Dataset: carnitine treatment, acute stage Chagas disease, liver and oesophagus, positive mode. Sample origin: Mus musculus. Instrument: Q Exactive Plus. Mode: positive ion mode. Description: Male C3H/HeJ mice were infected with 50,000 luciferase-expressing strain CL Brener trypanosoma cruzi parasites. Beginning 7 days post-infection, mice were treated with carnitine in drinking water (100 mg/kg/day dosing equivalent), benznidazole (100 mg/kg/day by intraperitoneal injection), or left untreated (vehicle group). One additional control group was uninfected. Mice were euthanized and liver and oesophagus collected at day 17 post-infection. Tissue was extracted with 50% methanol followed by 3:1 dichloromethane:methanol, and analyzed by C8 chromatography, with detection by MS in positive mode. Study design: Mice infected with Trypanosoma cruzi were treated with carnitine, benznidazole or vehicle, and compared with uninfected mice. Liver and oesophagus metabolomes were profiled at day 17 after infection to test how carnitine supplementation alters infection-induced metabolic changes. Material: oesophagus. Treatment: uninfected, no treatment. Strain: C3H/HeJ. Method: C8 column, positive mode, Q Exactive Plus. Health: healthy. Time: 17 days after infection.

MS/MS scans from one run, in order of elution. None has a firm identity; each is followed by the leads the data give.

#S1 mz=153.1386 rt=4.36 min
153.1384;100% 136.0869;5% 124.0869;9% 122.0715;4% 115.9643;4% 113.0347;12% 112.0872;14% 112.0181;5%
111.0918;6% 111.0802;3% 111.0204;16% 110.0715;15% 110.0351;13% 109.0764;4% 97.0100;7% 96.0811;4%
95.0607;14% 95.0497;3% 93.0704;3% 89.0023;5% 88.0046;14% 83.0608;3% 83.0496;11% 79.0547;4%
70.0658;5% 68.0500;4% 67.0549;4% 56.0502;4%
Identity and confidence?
Composition C9H17N2+; not identified further. This scan alone may not settle the call.

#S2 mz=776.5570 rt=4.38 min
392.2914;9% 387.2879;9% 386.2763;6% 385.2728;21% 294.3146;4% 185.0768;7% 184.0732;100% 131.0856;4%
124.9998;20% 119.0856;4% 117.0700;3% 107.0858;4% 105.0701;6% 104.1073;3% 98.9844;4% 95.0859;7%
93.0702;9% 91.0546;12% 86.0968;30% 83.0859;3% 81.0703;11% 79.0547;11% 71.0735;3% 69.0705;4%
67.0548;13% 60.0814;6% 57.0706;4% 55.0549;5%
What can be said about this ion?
Ion formula probably C45H79NO7P+. Likely class: Glycerophospholipids. Estimated probability 0.85.
Peak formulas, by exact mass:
55.0549 = C4H7+
60.0814 = C3H10N+
67.0548 = C5H7+
69.0705 = C5H9+
79.0547 = C6H7+
81.0703 = C6H9+
86.0968 = C5H12N+
91.0546 = C7H7+
93.0702 = C7H9+
95.0859 = C7H11+
98.9844 = H4O4P+
105.0701 = C8H9+
119.0856 = C9H11+
124.9998 = C2H6O4P+
184.0732 = C5H15NO4P+

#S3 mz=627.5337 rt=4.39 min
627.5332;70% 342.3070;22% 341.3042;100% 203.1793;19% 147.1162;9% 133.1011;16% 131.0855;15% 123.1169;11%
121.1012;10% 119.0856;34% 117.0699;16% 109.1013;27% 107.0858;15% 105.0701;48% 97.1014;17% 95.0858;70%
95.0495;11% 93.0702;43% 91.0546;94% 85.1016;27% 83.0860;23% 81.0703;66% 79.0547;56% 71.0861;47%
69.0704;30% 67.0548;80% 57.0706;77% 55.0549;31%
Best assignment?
Ion formula probably C41H71O4+. Estimated probability 0.51.
Peak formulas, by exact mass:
55.0549 = C4H7+
57.0706 = C4H9+
67.0548 = C5H7+
69.0704 = C5H9+
71.0861 = C5H11+
79.0547 = C6H7+
81.0703 = C6H9+
83.0860 = C6H11+
85.1016 = C6H13+
91.0546 = C7H7+
93.0702 = C7H9+
95.0495 = C6H7O+
95.0858 = C7H11+
97.1014 = C7H13+
105.0701 = C8H9+
107.0858 = C8H11+
109.1013 = C8H13+
117.0699 = C9H9+
119.0856 = C9H11+
121.1012 = C9H13+
123.1169 = C9H15+
131.0855 = C10H11+
133.1011 = C10H13+
147.1162 = C11H15+
203.1793 = C15H23+
341.3042 = C21H41O3+
627.5332 = C41H71O4+ precursor

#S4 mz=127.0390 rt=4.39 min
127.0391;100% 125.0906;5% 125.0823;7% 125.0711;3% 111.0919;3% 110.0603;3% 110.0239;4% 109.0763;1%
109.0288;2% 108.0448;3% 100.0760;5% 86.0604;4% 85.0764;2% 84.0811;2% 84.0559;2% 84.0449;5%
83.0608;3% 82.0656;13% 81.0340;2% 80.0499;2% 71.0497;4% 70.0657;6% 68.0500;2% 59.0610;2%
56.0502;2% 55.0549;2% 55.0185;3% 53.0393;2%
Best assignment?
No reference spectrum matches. No confident formula. Mass differences fit H2O to 109.0288, CH2O2 to 81.0340, C2H2O3 to 53.0393. Small ions: 109.0288 C6H5O2+, 81.0340 C5H5O+, 71.0497 C4H7O+, 55.0549 C4H7+, 55.0185 C3H3O+, 53.0393 C4H5+.

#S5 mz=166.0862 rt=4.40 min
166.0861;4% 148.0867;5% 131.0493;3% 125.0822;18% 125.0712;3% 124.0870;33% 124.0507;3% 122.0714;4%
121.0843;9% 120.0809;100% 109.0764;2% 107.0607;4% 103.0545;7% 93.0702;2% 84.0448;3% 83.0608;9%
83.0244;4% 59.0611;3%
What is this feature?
[M+H]+ of C9H11NO2, probably Phenylalanine, NC(Cc1ccccc1)C(=O)O. Likely class: Carboxylic acids and derivatives. Estimated probability 0.88.
Possible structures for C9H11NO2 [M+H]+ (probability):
Phenylalanine, NC(Cc1ccccc1)C(=O)O 0.88
other 0.12
Peak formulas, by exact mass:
103.0545 = C8H7+ (loss of CH5NO2)
120.0809 = C8H10N+ phenylalanine immonium
166.0861 = C9H12NO2+ precursor

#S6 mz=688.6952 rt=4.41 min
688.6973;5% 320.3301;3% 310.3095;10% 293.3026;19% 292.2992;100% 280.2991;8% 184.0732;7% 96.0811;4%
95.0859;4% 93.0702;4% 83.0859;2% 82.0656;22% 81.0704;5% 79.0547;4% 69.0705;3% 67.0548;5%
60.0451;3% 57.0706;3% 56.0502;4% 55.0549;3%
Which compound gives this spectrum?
Tentatively the lipid Cer 46:1;O2 (C46H91NO3, [M+H-H2O]+). Estimated probability 0.59.
Peak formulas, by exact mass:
56.0502 = C3H6N+
67.0548 = C5H7+
79.0547 = C6H7+
81.0704 = C6H9+
82.0656 = C5H8N+
95.0859 = C7H11+
96.0811 = C6H10N+
292.2992 = C20H38N+
688.6973 = C46H90NO2+ precursor

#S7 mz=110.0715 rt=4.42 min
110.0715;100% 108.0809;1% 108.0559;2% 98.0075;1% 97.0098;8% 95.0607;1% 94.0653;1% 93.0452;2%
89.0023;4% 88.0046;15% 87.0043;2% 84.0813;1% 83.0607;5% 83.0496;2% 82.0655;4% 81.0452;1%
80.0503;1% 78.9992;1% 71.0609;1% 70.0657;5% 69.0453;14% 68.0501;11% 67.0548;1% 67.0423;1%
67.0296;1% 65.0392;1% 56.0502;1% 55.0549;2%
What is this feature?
Composition C5H8N3+; not identified further. Estimated probability 0.99.
Peak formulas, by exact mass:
55.0549 = C4H7+ (loss of CHN3)
56.0502 = C3H6N+ (loss of C2H2N2)
68.0501 = C4H6N+ (loss of CH2N2)
69.0453 = C3H5N2+ (loss of C2H3N)
70.0657 = C4H8N+ (loss of CN2)
71.0609 = C3H7N2+ (loss of C2HN)
81.0452 = C4H5N2+ (loss of CH3N)
83.0607 = C4H7N2+ (loss of HCN)
93.0452 = C5H5N2+ (loss of NH3)
110.0715 = C5H8N3+ precursor

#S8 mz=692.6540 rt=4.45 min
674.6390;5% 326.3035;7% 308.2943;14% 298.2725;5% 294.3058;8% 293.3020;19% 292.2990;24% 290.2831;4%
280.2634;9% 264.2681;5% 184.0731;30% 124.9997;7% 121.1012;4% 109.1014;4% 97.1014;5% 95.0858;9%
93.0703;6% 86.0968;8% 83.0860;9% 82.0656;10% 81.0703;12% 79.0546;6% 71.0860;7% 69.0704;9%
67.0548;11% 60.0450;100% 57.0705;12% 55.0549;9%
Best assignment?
Tentatively the lipid Cer 44:1;O4 (C44H87NO5, [M+H-H2O]+). Another ion of the same compound would help confirm this. Estimated probability 0.53.
Peak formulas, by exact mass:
55.0549 = C4H7+
57.0705 = C4H9+
60.0450 = C2H6NO+
67.0548 = C5H7+
69.0704 = C5H9+
71.0860 = C5H11+
79.0546 = C6H7+
81.0703 = C6H9+
82.0656 = C5H8N+
83.0860 = C6H11+
86.0968 = C5H12N+
93.0703 = C7H9+
95.0858 = C7H11+
97.1014 = C7H13+
109.1014 = C8H13+
121.1012 = C9H13+
184.0731 = C9H12O4+•
264.2681 = C18H34N+
280.2634 = C18H34NO+
308.2943 = C20H38NO+

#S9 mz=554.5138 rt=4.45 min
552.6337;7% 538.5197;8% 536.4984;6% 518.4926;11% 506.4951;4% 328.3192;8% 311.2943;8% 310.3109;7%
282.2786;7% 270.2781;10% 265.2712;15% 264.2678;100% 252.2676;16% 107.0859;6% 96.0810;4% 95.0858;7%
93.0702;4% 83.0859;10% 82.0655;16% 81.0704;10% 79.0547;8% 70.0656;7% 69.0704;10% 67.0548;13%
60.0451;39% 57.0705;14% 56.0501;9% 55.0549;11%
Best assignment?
Composition C34H68NO4+; not identified further.

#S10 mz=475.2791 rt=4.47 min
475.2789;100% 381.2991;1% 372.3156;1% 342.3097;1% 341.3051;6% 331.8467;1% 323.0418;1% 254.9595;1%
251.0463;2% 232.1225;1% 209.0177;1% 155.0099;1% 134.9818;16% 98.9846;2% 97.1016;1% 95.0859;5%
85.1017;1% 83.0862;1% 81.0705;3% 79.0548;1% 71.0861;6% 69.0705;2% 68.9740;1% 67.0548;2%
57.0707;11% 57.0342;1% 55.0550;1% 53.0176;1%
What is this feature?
Likely CCCCCCCCCCCCCCCCCC(=O)OCC(O)COP(=O)(O)OC or a close isomer (C22H45O7P, [M+Na]+). Likely class: Glycerophospholipids. Estimated probability 0.76.
Possible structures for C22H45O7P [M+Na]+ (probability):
CCCCCCCCCCCCCCCCCC(=O)OCC(O)COP(=O)(O)OC 0.76
other 0.24
Peak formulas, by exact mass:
55.0550 = C4H7+
57.0342 = C3H5O+
57.0707 = C4H9+
67.0548 = C5H7+
69.0705 = C5H9+
71.0861 = C5H11+
79.0548 = C6H7+
81.0705 = C6H9+
83.0862 = C6H11+
85.1017 = C6H13+
95.0859 = C7H11+
97.1016 = C7H13+
134.9818 = CH5NaO4P+
341.3051 = C21H41O3+ (loss of CH4NaO4P)
381.2991 = C21H42NaO4+ (loss of CH3O3P)
475.2789 = C22H45NaO7P+ precursor

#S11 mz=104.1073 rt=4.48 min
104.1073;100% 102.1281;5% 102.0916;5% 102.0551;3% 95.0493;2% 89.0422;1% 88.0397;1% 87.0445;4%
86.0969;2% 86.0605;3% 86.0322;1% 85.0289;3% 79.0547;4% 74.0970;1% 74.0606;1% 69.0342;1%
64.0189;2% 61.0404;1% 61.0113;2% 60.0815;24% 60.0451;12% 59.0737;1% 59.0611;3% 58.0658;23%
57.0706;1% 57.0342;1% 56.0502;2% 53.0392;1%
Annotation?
Ion formula probably C5H14NO+. Possibly formed in the source. Estimated probability 0.83.
Peak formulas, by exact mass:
56.0502 = C3H6N+ (loss of C2H8O)
58.0658 = C3H8N+ (loss of C2H6O)
60.0451 = C2H6NO+ (loss of C3H8)
60.0815 = C3H10N+ (loss of C2H4O)
74.0970 = C4H12N+ (loss of CH2O)
86.0969 = C5H12N+ (loss of H2O)
104.1073 = C5H14NO+ precursor

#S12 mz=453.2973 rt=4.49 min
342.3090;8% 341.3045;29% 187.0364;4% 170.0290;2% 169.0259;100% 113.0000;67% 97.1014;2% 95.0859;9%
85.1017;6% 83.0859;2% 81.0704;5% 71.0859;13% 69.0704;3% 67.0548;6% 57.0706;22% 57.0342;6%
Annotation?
Tentatively CCCCCCCCCCCCCCCCCC(=O)OCC(O)COP(=O)(O)OC or a related isomer (C22H45O7P, [M+H]+). Likely class: Glycerophospholipids. Estimated probability 0.65.
Possible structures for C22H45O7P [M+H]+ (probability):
CCCCCCCCCCCCCCCCCC(=O)OCC(O)COP(=O)(O)OC 0.65
CCCCCCCCCCCCCCCCCC(=O)OC(CO)COP(=O)(O)OC (in silico) 0.03
other 0.32
Peak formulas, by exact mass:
57.0342 = C3H5O+
57.0706 = C4H9+
67.0548 = C5H7+
71.0859 = C5H11+
81.0704 = C6H9+
85.1017 = C6H13+
95.0859 = C7H11+
113.0000 = CH6O4P+
169.0259 = C4H10O5P+
187.0364 = C4H12O6P+
341.3045 = C21H41O3+ (loss of CH5O4P)

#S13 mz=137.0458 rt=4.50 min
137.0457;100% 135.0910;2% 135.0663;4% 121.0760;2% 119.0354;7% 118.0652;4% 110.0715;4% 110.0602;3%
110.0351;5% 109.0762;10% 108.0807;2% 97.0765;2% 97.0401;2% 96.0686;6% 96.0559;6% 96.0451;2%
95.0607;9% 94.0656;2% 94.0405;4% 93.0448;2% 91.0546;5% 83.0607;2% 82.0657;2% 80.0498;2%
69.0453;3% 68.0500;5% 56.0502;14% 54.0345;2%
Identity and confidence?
Likely formula C5H4N4O ([M+H]+, ion C5H5N4O+).

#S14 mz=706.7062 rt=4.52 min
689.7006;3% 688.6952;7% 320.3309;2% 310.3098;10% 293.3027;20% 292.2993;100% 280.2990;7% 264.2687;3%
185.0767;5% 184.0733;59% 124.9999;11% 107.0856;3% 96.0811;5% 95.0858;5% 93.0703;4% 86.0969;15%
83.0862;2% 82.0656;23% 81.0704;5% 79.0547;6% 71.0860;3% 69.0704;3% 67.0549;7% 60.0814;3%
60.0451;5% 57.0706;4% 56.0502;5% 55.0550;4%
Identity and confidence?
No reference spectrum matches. No confident formula. Small ions: 86.0969 C5H12N+, 82.0656 C5H8N+, 79.0547 C6H7+, 67.0549 C5H7+, 56.0502 C3H6N+.

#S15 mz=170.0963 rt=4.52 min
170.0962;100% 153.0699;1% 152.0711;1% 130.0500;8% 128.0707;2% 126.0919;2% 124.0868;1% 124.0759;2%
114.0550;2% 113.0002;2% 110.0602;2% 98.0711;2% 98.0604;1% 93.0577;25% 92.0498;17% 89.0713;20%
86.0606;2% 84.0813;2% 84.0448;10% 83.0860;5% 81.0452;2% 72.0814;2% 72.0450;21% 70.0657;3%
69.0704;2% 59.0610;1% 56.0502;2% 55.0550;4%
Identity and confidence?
Composition C12H12N+; not identified further.

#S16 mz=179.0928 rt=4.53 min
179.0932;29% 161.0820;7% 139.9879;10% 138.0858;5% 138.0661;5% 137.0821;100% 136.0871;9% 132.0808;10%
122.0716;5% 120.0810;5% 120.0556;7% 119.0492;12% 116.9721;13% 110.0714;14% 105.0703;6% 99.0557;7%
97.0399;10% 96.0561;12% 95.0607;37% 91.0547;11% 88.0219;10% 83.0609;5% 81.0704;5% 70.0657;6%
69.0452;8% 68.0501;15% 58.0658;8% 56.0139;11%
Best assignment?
Likely formula C8H10N4O ([M+H]+, ion C8H11N4O+). Estimated probability 0.80.
Peak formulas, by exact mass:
56.0139 = C2H2NO+ (loss of C6H9N3)
58.0658 = C3H8N+ (loss of C5H3N3O)
68.0501 = C4H6N+ (loss of C4H5N3O)
69.0452 = C3H5N2+ (loss of C5H6N2O)
70.0657 = C4H8N+ (loss of C4H3N3O)
81.0704 = C6H9+ (loss of C2H2N4O)
83.0609 = C4H7N2+ (loss of C4H4N2O)
95.0607 = C5H7N2+ (loss of C3H4N2O)
96.0561 = C4H6N3+ (loss of C4H5NO)
97.0399 = C4H5N2O+ (loss of C4H6N2)
99.0557 = C4H7N2O+ (loss of C4H4N2)
110.0714 = C5H8N3+ (loss of C3H3NO)
120.0556 = C6H6N3+ (loss of C2H5NO)
122.0716 = C6H8N3+ (loss of C2H3NO)
136.0871 = C7H10N3+ (loss of HNCO)
137.0821 = C6H9N4+ (loss of C2H2O)
138.0661 = C6H8N3O+ (loss of C2H3N)
161.0820 = C8H9N4+ (loss of H2O)
179.0932 = C8H11N4O+ precursor

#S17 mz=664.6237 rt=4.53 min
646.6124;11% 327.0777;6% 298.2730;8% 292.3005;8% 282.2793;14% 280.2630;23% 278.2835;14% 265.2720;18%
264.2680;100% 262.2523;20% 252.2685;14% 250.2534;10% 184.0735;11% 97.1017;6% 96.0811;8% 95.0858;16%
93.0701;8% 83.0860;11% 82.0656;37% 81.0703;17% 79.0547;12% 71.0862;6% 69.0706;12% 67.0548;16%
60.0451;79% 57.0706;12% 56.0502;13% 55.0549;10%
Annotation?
Tentatively the lipid Cer 42:2;O3 (C42H81NO4, [M+H]+). Estimated probability 0.52.
Peak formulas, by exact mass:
55.0549 = C4H7+
56.0502 = C3H6N+
57.0706 = C4H9+
60.0451 = C2H6NO+
67.0548 = C5H7+
69.0706 = C5H9+
71.0862 = C5H11+
79.0547 = C6H7+
81.0703 = C6H9+
82.0656 = C5H8N+
83.0860 = C6H11+
93.0701 = C7H9+
95.0858 = C7H11+
96.0811 = C6H10N+
97.1017 = C7H13+
184.0735 = C9H12O4+•
250.2534 = C17H32N+
252.2685 = C17H34N+
264.2680 = C18H34N+
280.2630 = C18H34NO+
282.2793 = C18H36NO+
292.3005 = C20H38N+
646.6124 = C42H80NO3+ (loss of H2O)

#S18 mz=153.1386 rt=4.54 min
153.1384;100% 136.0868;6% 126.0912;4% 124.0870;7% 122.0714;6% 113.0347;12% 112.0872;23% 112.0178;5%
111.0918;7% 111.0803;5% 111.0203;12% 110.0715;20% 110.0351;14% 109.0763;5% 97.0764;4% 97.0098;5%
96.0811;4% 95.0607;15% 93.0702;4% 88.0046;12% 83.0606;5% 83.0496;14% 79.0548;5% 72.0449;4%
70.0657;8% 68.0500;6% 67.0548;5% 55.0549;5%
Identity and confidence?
Composition C9H17N2+; not identified further. This scan alone may not settle the call.

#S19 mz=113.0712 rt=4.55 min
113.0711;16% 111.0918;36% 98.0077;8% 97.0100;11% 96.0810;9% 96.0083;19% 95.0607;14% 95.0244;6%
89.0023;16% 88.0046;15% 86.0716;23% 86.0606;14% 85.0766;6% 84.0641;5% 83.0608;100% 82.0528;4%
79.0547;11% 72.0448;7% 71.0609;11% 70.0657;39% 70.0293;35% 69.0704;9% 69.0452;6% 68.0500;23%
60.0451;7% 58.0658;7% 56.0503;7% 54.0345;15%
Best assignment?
Likely formula C5H8N2O ([M+H]+, ion C5H9N2O+). Estimated probability 0.72.
Possible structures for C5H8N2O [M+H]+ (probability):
2H-pyrimidin-1-ylmethanol, OCN1C=CC=NC1 0.05
3-(2-oxoethylamino)propanenitrile, N#CCCNCC=O 0.05
other 0.90
Peak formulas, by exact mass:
54.0345 = C3H4N+ (loss of C2H5NO)
56.0503 = C3H6N+ (loss of C2H3NO)
58.0658 = C3H8N+ (loss of C2HNO)
60.0451 = C2H6NO+ (loss of C3H3N)
68.0500 = C4H6N+ (loss of CH3NO)
69.0452 = C3H5N2+ (loss of C2H4O)
70.0293 = C3H4NO+ (loss of C2H5N)
70.0657 = C4H8N+ (loss of HNCO)
71.0609 = C3H7N2+ (loss of C2H2O)
72.0448 = C3H6NO+ (loss of C2H3N)
83.0608 = C4H7N2+ (loss of CH2O)
85.0766 = C4H9N2+ (loss of CO)
86.0606 = C4H8NO+ (loss of HCN)
95.0607 = C5H7N2+ (loss of H2O)
113.0711 = C5H9N2O+ precursor
